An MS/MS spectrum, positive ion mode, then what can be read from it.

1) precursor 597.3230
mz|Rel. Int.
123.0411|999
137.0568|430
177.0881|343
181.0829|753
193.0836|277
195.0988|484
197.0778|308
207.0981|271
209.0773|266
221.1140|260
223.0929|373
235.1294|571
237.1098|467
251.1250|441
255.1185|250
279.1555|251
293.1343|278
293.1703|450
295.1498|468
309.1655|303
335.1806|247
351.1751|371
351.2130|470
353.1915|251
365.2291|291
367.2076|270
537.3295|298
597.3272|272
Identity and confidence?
Tentative composition C29H50NaO11+. Retention time: 500 s.
Fragment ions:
137.0568 = C6H10NaO2+
177.0881 = C9H14NaO2+
181.0829 = C8H14NaO3+
193.0836 = C9H14NaO3+
195.0988 = C9H16NaO3+
197.0778 = C8H14NaO4+
207.0981 = C10H16NaO3+
209.0773 = C9H14NaO4+
221.1140 = C11H18NaO3+
223.0929 = C10H16NaO4+
235.1294 = C12H20NaO3+
237.1098 = C11H18NaO4+
251.1250 = C12H20NaO4+
255.1185 = C11H20NaO5+
279.1555 = C14H24NaO4+
293.1343 = C14H22NaO5+
293.1703 = C15H26NaO4+
295.1498 = C14H24NaO5+
309.1655 = C15H26NaO5+
335.1806 = C17H28NaO5+
351.1751 = C17H28NaO6+
351.2130 = C18H32NaO5+
353.1915 = C17H30NaO6+
365.2291 = C19H34NaO5+
367.2076 = C18H32NaO6+
597.3272 = precursor

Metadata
MS platform: LTQ Orbitrap Elite
Run type: standard
Material: sea spray aerosol on filter
Dataset: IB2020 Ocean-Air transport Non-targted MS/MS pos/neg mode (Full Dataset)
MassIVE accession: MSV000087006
